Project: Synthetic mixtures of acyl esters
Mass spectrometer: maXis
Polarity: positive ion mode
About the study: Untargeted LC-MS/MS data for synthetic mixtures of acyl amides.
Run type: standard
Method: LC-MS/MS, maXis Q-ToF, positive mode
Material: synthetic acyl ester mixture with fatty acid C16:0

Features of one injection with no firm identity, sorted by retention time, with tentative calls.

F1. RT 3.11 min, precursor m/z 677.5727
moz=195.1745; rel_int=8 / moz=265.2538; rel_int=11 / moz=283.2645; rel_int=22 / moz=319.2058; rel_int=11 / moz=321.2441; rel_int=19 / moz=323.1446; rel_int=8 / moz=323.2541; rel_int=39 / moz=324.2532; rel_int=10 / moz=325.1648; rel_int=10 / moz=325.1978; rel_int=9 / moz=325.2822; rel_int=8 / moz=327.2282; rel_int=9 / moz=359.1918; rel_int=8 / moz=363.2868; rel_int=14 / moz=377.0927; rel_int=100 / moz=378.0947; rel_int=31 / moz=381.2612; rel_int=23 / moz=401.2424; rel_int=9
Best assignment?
Composition C42H77O6+; not identified further. A better scan would help confirm this. Some main peaks are unassigned, so the spectrum may be mixed.

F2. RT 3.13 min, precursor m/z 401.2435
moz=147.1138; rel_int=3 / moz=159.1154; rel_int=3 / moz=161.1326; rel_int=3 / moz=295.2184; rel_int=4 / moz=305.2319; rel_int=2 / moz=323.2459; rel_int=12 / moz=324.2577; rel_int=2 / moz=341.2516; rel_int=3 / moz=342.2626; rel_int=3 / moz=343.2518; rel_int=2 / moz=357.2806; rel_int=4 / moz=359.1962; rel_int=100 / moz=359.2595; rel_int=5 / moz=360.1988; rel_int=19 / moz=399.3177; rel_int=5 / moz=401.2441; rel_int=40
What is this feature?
Neutral losses: C3H6 to 359.1962. Formula candidates: C23H33N2O4+, score 0.12. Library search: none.

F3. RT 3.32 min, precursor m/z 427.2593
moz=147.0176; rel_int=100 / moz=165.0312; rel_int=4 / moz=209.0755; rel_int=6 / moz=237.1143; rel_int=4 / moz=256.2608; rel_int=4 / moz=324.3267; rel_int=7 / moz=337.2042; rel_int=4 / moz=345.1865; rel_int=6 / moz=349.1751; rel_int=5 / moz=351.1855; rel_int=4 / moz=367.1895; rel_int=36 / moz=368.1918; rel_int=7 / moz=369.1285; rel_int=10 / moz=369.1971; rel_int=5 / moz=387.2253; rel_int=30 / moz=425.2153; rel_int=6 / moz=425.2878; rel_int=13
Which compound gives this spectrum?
Best ion formula, uncertain: C25H35N2O4+. A better scan would help confirm this.

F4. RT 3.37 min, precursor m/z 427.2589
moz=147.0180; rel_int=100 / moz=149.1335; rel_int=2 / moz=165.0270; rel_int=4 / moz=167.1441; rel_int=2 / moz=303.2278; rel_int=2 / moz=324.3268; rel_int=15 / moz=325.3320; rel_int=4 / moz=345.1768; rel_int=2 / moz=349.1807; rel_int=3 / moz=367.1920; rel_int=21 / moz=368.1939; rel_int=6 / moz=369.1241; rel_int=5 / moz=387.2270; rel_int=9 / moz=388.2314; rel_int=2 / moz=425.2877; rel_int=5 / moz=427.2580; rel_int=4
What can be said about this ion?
Best ion formula, uncertain: C25H35N2O4+. A better scan would help confirm this.
Annotated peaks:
387.2270: C22H31N2O4+ (loss of C3H4)
427.2580: precursor

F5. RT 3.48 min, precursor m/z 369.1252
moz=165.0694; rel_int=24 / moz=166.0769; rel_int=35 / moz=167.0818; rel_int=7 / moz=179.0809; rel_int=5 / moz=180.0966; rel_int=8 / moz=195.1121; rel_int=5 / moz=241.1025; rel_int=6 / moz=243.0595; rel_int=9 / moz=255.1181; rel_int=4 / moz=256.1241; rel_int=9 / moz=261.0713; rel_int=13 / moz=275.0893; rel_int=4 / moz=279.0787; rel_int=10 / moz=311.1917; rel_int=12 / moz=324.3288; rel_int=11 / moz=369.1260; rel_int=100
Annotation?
Composition C21H22O4P+; not identified further. A better scan would help confirm this.

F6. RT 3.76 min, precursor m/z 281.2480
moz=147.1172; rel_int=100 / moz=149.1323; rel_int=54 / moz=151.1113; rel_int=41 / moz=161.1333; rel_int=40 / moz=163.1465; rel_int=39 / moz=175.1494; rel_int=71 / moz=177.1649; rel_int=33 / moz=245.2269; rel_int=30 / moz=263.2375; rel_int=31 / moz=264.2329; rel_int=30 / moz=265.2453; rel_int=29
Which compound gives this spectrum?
Likely formula C18H32O2 ([M+H]+, ion C18H33O2+).
Annotated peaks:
147.1172: C11H15+
149.1323: C11H17+
151.1113: C10H15O+
245.2269: C18H29+ (loss of 2 H2O)
263.2375: C18H31O+ (loss of H2O)

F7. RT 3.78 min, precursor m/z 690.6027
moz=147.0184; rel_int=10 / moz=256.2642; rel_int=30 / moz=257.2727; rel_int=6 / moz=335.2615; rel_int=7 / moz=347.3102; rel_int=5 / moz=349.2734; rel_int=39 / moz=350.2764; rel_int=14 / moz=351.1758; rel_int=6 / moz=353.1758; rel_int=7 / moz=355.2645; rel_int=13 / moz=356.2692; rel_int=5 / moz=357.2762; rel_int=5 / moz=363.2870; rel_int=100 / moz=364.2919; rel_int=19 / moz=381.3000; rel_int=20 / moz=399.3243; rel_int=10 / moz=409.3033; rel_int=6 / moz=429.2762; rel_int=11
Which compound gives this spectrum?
Best ion formula, uncertain: C43H80NO5+.

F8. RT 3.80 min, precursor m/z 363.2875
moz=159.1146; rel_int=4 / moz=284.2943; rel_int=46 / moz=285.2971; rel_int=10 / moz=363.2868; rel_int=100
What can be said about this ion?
Composition C21H40NaO3+; not identified further. This ion alone may not settle the call.

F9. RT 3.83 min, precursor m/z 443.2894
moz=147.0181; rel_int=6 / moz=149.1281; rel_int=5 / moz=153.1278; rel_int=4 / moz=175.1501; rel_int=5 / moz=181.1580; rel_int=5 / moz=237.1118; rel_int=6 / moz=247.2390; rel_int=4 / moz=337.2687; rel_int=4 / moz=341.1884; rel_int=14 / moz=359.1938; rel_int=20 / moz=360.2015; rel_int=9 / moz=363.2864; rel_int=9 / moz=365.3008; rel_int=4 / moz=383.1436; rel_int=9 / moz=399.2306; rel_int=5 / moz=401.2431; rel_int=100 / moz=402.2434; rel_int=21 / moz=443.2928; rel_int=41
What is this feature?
Low-mass fragments fit 149.1281 C6H17N2O2+. Formula candidates: C22H45NaO5P+, score 0.14. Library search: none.

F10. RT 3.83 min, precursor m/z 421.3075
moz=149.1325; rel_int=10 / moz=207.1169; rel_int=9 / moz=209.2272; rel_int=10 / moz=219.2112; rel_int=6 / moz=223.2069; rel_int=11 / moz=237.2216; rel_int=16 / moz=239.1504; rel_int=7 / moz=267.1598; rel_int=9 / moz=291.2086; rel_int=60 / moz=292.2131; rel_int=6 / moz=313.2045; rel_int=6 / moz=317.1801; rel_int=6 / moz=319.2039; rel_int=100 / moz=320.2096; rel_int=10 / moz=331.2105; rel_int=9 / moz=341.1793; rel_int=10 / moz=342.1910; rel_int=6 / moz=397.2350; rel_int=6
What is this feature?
Best ion formula, uncertain: C27H42NaO2+. This ion alone may not settle the call.
Annotated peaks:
149.1325: C11H17+
207.1169: C16H15+
219.2112: C16H27+
237.2216: C16H29O+
319.2039: C21H28NaO+

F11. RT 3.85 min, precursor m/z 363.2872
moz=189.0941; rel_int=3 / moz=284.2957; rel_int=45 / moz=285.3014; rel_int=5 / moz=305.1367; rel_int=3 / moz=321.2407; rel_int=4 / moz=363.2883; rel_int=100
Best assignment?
Composition C21H40NaO3+; not identified further. This ion alone may not settle the call.

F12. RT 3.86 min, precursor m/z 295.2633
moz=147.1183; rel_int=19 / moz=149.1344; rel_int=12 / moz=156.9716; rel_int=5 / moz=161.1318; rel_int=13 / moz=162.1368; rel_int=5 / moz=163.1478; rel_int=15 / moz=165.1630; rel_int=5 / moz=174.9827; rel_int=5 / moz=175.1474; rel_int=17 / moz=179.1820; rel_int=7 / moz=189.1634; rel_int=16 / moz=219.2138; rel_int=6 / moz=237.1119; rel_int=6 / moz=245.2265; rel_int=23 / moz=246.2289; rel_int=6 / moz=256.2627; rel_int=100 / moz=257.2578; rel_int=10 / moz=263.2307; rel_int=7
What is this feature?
Composition C19H35O2+; not identified further. A better scan would help confirm this. Some main peaks are unassigned, so the spectrum may be mixed.

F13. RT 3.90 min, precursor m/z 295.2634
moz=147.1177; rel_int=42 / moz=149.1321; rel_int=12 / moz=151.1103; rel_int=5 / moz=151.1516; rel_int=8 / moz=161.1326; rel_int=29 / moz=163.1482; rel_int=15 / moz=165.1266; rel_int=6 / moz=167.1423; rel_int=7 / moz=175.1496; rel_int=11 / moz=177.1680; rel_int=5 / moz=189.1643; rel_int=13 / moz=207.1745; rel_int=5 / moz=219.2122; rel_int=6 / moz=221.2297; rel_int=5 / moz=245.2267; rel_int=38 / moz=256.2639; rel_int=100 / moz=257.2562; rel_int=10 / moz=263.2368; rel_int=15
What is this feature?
Composition C19H35O2+; not identified further. A better scan would help confirm this.

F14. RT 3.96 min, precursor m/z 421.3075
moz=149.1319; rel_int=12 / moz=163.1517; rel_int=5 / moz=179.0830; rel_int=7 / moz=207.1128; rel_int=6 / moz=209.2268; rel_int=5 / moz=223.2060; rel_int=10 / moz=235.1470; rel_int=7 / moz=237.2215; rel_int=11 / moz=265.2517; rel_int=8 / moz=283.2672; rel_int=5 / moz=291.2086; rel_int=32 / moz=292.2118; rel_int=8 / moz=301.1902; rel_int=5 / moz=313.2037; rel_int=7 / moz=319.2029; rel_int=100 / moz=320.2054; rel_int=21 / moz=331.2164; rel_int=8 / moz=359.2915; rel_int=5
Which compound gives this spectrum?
Low-mass fragments fit 149.1319 C11H17+. Formula candidates: C22H46O5P+, score 0.14. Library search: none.

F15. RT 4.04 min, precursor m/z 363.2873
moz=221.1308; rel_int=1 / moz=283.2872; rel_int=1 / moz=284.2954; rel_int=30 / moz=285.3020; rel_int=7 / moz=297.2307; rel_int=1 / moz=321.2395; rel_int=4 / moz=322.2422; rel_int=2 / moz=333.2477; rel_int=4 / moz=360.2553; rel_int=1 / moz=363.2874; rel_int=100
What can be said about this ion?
Composition C21H40NaO3+; not identified further. This ion alone may not settle the call.

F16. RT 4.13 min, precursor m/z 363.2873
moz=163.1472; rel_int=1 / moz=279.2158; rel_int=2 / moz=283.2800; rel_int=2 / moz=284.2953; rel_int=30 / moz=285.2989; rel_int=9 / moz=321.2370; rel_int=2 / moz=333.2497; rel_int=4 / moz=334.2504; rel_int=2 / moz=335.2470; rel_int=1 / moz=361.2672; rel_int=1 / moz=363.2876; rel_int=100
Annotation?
Composition C21H40NaO3+; not identified further. This ion alone may not settle the call.

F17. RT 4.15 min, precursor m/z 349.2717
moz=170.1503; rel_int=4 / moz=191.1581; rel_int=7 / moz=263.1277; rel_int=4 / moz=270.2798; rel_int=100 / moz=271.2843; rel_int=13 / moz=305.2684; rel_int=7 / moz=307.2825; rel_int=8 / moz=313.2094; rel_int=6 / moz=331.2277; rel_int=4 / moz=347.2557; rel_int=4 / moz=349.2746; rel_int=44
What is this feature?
Best ion formula, uncertain: C20H38NaO3+. This ion alone may not settle the call. Some main peaks are unassigned, so the spectrum may be mixed.

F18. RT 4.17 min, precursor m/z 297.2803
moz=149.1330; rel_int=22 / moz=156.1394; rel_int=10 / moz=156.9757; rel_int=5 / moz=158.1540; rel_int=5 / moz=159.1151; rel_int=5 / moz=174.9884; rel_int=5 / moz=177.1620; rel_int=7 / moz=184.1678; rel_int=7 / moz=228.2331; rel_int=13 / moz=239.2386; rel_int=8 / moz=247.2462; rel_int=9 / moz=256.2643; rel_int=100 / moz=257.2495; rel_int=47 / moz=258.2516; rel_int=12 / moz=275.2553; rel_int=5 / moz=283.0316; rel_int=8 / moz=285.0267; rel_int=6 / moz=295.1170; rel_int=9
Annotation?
Best ion formula, uncertain: C19H37O2+. A better scan would help confirm this. Some main peaks are unassigned, so the spectrum may be mixed.

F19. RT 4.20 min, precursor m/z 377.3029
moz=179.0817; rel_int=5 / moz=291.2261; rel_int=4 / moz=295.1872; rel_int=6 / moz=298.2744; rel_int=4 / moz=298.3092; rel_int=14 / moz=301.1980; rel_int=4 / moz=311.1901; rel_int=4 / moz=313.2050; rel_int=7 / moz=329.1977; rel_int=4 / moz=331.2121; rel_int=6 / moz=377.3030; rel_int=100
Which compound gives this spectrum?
Best ion formula, uncertain: C20H37N6O+.

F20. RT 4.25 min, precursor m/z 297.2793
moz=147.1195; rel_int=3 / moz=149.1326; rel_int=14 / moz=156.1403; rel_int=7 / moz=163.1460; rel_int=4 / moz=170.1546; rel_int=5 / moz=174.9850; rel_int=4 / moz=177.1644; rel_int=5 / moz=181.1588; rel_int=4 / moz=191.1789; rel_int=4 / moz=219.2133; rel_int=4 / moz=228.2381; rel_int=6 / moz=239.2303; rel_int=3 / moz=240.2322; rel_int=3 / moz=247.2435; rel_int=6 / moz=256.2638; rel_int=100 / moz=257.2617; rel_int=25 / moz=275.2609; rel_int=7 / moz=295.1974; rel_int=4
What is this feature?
Composition C19H37O2+; not identified further. A better scan would help confirm this. Some main peaks are unassigned, so the spectrum may be mixed.

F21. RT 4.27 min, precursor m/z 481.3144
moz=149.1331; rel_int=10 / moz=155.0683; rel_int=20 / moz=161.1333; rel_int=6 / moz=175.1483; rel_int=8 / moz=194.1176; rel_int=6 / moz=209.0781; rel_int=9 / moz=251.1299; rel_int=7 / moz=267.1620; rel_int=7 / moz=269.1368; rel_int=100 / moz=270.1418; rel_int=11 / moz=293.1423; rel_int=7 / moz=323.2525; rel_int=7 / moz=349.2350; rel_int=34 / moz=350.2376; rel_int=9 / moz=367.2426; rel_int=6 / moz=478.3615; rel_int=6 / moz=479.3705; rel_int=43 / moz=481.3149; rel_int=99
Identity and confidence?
Best ion formula, uncertain: C25H46NaO7+. A better scan would help confirm this.

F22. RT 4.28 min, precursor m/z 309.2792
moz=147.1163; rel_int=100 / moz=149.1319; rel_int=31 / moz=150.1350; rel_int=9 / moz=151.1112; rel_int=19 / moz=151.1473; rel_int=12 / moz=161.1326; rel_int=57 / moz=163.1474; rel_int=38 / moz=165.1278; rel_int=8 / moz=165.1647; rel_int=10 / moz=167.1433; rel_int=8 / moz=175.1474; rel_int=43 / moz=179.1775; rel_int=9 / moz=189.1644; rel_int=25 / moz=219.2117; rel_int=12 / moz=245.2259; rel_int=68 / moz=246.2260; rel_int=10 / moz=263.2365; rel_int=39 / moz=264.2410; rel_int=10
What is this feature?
Tentatively the lipid FA 18:2 ethyl ester (C20H36O2, [M+H]+).
Annotated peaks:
147.1163: C11H15+
149.1319: C11H17+
151.1112: C10H15O+
151.1473: C11H19+
161.1326: C12H17+
163.1474: C12H19+
165.1278: C11H17O+
167.1433: C11H19O+
245.2259: C18H29+ (loss of C2H8O2)
263.2365: C18H31O+ (loss of C2H6O)

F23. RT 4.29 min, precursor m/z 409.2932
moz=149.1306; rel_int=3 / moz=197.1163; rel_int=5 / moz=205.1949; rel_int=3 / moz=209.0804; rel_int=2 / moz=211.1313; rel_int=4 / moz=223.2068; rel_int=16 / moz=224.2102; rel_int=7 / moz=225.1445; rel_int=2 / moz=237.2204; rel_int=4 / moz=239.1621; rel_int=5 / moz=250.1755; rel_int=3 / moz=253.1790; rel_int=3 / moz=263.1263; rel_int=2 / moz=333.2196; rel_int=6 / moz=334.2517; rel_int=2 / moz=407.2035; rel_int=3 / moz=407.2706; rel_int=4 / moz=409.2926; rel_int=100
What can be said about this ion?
Formula: undetermined. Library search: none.

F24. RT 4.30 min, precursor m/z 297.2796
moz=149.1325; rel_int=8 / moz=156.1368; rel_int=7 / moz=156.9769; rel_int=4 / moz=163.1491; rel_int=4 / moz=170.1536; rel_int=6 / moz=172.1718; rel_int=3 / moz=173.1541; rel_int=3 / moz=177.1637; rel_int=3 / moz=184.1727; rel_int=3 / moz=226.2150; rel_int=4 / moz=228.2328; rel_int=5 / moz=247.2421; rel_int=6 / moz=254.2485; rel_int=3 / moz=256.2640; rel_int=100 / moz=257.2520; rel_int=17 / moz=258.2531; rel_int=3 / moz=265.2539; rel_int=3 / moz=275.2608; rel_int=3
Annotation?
Composition C19H37O2+; not identified further. A better scan would help confirm this. Some main peaks are unassigned, so the spectrum may be mixed.

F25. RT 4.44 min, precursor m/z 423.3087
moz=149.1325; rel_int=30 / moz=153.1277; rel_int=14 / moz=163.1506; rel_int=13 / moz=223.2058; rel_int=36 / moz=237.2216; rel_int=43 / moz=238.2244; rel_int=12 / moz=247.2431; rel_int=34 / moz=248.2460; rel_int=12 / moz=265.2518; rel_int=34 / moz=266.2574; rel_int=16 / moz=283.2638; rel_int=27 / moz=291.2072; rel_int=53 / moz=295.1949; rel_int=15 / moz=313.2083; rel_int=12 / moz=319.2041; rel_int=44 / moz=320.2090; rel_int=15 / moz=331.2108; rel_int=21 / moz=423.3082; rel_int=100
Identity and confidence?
Low-mass fragments fit 153.1277 C10H17O+, 149.1325 C11H17+. Formula: undetermined. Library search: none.
